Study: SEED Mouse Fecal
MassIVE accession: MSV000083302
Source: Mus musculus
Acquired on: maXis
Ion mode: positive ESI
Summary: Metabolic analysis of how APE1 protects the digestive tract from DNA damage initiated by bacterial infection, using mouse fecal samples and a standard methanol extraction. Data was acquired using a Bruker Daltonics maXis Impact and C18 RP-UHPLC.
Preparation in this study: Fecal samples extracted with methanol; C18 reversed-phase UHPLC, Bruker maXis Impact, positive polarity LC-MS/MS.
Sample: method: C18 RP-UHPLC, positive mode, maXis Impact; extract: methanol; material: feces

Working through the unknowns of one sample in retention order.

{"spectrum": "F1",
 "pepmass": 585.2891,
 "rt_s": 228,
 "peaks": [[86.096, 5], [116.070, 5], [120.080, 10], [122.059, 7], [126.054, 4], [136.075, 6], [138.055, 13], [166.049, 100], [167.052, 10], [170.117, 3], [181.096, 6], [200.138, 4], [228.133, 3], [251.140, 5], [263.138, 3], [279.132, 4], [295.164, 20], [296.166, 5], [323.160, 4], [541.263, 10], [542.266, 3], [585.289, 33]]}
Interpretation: Low-mass fragments fit 120.080 C8H10N+, 86.096 C5H12N+.

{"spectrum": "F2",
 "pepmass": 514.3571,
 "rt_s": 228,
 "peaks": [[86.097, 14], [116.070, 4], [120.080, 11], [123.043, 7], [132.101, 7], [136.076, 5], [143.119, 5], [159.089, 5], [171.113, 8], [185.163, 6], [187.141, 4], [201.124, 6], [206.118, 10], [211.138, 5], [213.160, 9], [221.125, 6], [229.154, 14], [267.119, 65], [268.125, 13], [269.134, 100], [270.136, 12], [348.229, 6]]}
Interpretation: Low-mass fragments fit 171.113 C8H15N2O2+, 136.076 C8H10NO+, 120.080 C8H10N+, 86.097 C5H12N+.

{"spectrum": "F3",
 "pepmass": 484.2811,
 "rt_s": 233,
 "peaks": [[86.097, 61, "C5H12N+"], [104.052, 19], [110.071, 82, "C5H8N3+"], [120.081, 61, "C8H10N+"], [121.083, 15], [136.074, 18], [143.118, 14, "C7H15N2O+"], [144.081, 19, "C10H10N+"], [156.077, 59, "C6H10N3O2+"], [159.091, 30, "C10H11N2+"], [171.147, 15], [173.126, 23], [206.118, 100, "C12H16NO2+"], [207.119, 17], [215.139, 36, "C10H19N2O3+"], [243.134, 14, "C11H19N2O4+"], [318.214, 34], [319.217, 17], [336.228, 33, "C18H30N3O3+"], [438.293, 53], [439.294, 19], [482.283, 30]]}
Interpretation: Tentatively CC(=O)NCCCCN(CCCNC(=O)CCc1ccc(O)cc1)C(=O)CCc1ccc(O)cc1 (C27H37N3O5, [M+H]+). This scan alone may not settle the call.
Candidates for C27H37N3O5 [M+H]+, with the chance of each: CC(=O)NCCCCN(CCCNC(=O)CCc1ccc(O)cc1)C(=O)CCc1ccc(O)cc1, p=0.58; something else, p=0.42

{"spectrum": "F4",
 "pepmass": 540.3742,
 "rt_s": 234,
 "peaks": [[86.097, 28, "C5H12N+"], [104.052, 16], [120.080, 23, "C8H10N+"], [136.075, 37, "C8H10NO+"], [166.086, 11, "C9H12NO2+"], [171.113, 8, "C8H15N2O2+"], [180.103, 9], [185.164, 45], [188.073, 17], [197.127, 14, "C8H15N5O+•"], [201.123, 11, "C9H17N2O3+"], [213.159, 47, "C11H21N2O2+"], [214.162, 9], [215.139, 20, "C10H19N2O3+"], [229.154, 100, "C11H21N2O3+"], [230.158, 16], [233.095, 26, "C17H13O+"], [249.158, 18], [261.089, 31, "C16H11N3O+•"], [263.139, 38, "C14H19N2O3+"], [277.157, 8], [328.222, 9, "C16H30N3O4+"]]}
Interpretation: Ion formula probably C27H50N5O6+. This spectrum alone may not be enough to confirm it.
Candidates for C27H49N5O6 [M+H]+, with the chance of each: CCCCCCCCCCCC(=O)NC(CC(N)=O)C(=O)NC(CCC(N)=O)C(=O)NC(C=O)CC(C)C, p=0.35; something else, p=0.65

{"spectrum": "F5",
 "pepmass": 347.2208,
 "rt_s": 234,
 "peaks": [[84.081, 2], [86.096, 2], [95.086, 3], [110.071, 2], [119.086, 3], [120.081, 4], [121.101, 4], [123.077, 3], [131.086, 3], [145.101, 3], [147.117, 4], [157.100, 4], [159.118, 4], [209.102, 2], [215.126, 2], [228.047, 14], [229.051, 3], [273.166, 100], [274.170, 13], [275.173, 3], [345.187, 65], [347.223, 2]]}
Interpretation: Ion formula probably C21H31O4+. This scan alone may not settle the call.

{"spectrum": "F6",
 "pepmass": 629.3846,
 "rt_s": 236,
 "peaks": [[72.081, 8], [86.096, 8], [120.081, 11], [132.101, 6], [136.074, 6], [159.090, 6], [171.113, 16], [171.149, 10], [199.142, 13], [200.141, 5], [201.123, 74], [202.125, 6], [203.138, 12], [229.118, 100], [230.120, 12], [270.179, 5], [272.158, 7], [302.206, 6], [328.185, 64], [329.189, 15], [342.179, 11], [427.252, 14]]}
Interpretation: Low-mass fragments fit 171.149 C9H19N2O+, 171.113 C8H15N2O2+, 120.081 C8H10N+, 86.096 C5H12N+, 72.081 C4H10N+.

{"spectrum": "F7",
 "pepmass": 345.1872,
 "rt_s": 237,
 "peaks": [[204.174, 3], [267.206, 7], [273.166, 100, "C12H26NaO5+"], [274.169, 11], [345.187, 68, "precursor"]]}
Interpretation: Ion C15H30NaO7+, likely [M+Na]+ of C15H30O7; structure open. This scan alone may not settle the call.
Candidates for C15H30O7 [M+Na]+, with the chance of each: CCCCOCCOCCOCCOCCOCCC(=O)O, p=0.33; something else, p=0.67

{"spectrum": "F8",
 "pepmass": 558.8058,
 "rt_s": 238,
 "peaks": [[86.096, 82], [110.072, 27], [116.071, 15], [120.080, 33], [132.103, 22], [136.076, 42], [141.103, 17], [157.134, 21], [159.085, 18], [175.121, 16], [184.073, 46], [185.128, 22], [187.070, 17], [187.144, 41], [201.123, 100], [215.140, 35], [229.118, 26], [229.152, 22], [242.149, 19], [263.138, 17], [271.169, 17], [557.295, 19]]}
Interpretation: Low-mass fragments fit 157.134 C8H17N2O+, 136.076 C8H10NO+, 120.080 C8H10N+, 86.096 C5H12N+. Commonly read as 136.076 (tyrosine immonium), 120.080 (phenylalanine immonium), though other structures fit.

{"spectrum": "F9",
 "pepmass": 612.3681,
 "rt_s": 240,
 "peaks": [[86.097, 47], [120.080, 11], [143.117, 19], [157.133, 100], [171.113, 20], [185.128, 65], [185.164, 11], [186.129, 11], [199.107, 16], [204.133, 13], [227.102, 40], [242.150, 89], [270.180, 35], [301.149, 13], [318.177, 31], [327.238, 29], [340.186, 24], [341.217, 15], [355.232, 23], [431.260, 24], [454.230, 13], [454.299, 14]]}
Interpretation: Low-mass fragments fit 171.113 C8H15N2O2+, 86.097 C5H12N+. Commonly read as 86.097 (leucine or isoleucine immonium), though other structures fit.

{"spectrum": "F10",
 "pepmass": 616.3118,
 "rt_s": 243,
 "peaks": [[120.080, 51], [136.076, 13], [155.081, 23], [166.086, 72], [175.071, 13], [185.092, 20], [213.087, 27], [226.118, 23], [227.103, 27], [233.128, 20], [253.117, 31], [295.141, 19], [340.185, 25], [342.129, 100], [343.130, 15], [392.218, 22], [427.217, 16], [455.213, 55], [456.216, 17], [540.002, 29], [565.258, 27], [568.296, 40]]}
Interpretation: Low-mass fragments fit 155.081 C7H11N2O2+, 136.076 C8H10NO+, 120.080 C8H10N+. Commonly read as 120.080 (phenylalanine immonium), though other structures fit.

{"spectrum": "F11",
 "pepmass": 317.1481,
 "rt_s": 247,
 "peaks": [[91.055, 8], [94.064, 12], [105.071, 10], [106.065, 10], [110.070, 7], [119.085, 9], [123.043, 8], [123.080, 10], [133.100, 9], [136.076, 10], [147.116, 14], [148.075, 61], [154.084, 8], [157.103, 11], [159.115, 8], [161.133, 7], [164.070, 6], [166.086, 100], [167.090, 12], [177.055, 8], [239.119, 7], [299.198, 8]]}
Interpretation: Low-mass fragments fit 161.133 C12H17+, 136.076 C8H10NO+, 119.085 C9H11+, 106.065 C7H8N+.

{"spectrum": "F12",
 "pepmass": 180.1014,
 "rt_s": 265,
 "peaks": [[77.039, 5, "C6H5+"], [79.054, 5, "C6H7+"], [91.054, 6, "C7H7+"], [93.058, 4], [97.968, 5], [105.069, 4], [106.065, 24, "C7H8N+"], [107.071, 15], [108.081, 6, "C7H10N+"], [118.066, 4, "C8H8N+"], [119.085, 6, "C9H11+"], [120.080, 100, "C8H10N+"], [121.088, 86, "C8H11N+•"], [122.090, 9], [123.082, 9], [134.093, 9], [162.090, 19], [165.070, 4], [180.101, 34, "precursor"]]}
Interpretation: Ion C10H14NO2+, likely [M+H]+ of C10H13NO2; structure open. Class: Pyridines and derivatives.

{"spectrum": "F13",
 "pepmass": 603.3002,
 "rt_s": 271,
 "peaks": [[86.095, 11], [120.081, 14, "C8H10N+"], [123.042, 9], [137.058, 7], [168.101, 8, "C9H14NO2+"], [177.054, 10, "C10H9O3+"], [180.101, 100, "C10H14NO2+"], [181.104, 9], [200.092, 8, "C9H14NO4+"], [215.137, 9], [227.102, 14, "C10H15N2O4+"], [229.154, 9, "C11H21N2O3+"], [251.138, 22, "C13H19N2O3+"], [263.138, 28, "C14H19N2O3+"], [295.162, 18], [301.153, 9, "C17H21N2O3+"], [303.170, 35, "C17H23N2O3+"], [313.176, 73, "C15H25N2O5+"], [314.177, 17], [323.157, 10, "C11H23N4O7+"], [329.180, 12, "C13H29O9+"], [341.170, 27, "C16H25N2O6+"]]}
Interpretation: Ion C30H43N4O9+, likely [M+H]+ of C30H42N4O9; structure open. This scan alone may not settle the call.

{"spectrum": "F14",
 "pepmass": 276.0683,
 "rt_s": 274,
 "peaks": [[81.071, 14], [129.068, 11], [143.049, 12, "C10H7O+"], [158.060, 10, "C10H8NO+"], [161.040, 10], [170.063, 11], [173.060, 36, "C11H9O2+"], [184.049, 11], [189.036, 13, "C11H9OS+"], [200.029, 100, "C12H8OS+•"], [201.030, 14], [202.008, 38, "C11H6O2S+•"], [202.030, 27], [203.017, 11], [203.039, 11], [216.024, 27, "C12H8O2S+•"], [216.046, 52], [217.031, 45, "C12H9O2S+"], [218.039, 16, "C12H10O2S+•"], [231.046, 15], [244.044, 24, "C13H10NO2S+"], [245.050, 37, "C13H11NO2S+•"]]}
Interpretation: Ion formula probably C14H14NO3S+.

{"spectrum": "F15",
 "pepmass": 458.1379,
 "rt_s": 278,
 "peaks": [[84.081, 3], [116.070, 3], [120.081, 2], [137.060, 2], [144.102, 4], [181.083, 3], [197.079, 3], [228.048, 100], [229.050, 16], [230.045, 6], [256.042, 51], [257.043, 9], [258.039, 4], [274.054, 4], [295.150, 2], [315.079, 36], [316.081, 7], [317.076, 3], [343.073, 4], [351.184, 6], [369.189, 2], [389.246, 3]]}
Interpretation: Formula candidates: C22H24N3O6S+ 0.22.

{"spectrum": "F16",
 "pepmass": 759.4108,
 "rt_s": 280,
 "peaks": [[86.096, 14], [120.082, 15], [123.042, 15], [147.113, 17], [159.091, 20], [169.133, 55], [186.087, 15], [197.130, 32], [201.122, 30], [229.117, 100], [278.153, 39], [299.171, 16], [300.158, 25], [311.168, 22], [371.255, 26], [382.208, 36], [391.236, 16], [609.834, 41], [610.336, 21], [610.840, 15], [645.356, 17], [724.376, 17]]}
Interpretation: Neutral losses: H2O + NH3 to 724.376. Low-mass fragments fit 169.133 C9H17N2O+, 159.091 C10H11N2+, 86.096 C5H12N+. Commonly read as 159.091 (tryptophan immonium), though other structures fit.

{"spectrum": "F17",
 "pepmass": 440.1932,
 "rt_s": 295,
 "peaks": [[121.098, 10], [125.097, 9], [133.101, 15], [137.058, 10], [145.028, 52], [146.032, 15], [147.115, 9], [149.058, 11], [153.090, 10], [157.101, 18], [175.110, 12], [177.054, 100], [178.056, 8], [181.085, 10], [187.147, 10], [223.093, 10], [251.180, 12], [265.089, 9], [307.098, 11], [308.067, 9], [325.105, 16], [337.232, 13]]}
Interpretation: Low-mass fragments fit 157.101 C12H13+, 133.101 C10H13+, 125.097 C8H13O+.

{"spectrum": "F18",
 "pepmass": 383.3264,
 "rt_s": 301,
 "peaks": [[72.082, 19, "C4H10N+"], [81.072, 7], [95.086, 14, "C7H11+"], [105.069, 14, "C8H9+"], [107.087, 14], [109.101, 13, "C8H13+"], [133.102, 10, "C10H13+"], [135.116, 6, "C10H15+"], [147.116, 8, "C11H15+"], [157.102, 7, "C12H13+"], [161.133, 7, "C12H17+"], [187.113, 8], [199.148, 7, "C15H19+"], [259.207, 7], [330.274, 6], [348.289, 100, "C22H38NO2+"], [349.291, 27], [350.301, 8], [365.315, 58, "C22H41N2O2+"], [366.321, 8], [381.221, 9], [381.258, 15]]}
Interpretation: Ion formula probably C22H43N2O3+. This ion alone may not settle the call.

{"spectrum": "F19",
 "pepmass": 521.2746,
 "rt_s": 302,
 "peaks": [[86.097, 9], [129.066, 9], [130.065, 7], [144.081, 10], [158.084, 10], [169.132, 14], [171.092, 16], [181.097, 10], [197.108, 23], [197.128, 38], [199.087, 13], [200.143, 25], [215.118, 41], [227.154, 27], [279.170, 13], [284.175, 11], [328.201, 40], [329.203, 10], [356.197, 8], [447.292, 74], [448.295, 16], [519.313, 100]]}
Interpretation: Low-mass fragments fit 171.092 C11H11N2+, 144.081 C10H10N+, 130.065 C9H8N+, 129.066 C5H9N2O2+.

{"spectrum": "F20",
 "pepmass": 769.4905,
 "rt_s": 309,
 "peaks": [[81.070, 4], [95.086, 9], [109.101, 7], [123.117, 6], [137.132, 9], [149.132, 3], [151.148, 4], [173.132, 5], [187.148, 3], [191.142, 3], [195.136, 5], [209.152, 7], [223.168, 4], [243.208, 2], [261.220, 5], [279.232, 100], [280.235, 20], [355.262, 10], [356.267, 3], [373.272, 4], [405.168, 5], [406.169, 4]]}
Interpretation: Low-mass fragments fit 173.132 C13H17+, 137.132 C10H17+, 123.117 C9H15+, 109.101 C8H13+, 95.086 C7H11+.

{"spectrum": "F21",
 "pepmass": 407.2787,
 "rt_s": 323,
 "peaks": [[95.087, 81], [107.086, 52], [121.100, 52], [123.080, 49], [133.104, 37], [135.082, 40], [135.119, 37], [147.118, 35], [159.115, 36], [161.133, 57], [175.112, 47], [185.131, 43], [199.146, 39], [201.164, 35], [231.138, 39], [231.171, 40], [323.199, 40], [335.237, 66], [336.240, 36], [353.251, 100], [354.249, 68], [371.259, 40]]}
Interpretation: Ion formula C24H39O5+; adduct and structure open.

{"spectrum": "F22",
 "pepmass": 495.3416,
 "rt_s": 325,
 "peaks": [[84.081, 21, "C5H10N+"], [128.070, 22, "C6H10NO2+"], [128.107, 22, "C7H14NO+"], [130.085, 16, "C6H12NO2+"], [149.096, 7, "C10H13O+"], [166.159, 19, "C11H20N+"], [183.184, 37], [192.138, 11, "C12H18NO+"], [210.149, 14, "C12H20NO2+"], [255.169, 100, "C13H23N2O3+"], [256.173, 16], [261.147, 6], [320.222, 18, "C19H30NO3+"], [331.226, 12, "C21H31O3+"], [334.237, 20, "C20H32NO3+"], [414.300, 9, "C26H40NO3+"], [432.310, 36, "C26H42NO4+"], [433.317, 9], [449.335, 14, "C26H45N2O4+"], [477.331, 45, "C27H45N2O5+"], [478.336, 15], [495.340, 31]]}
Interpretation: Ion formula probably C27H47N2O6+.
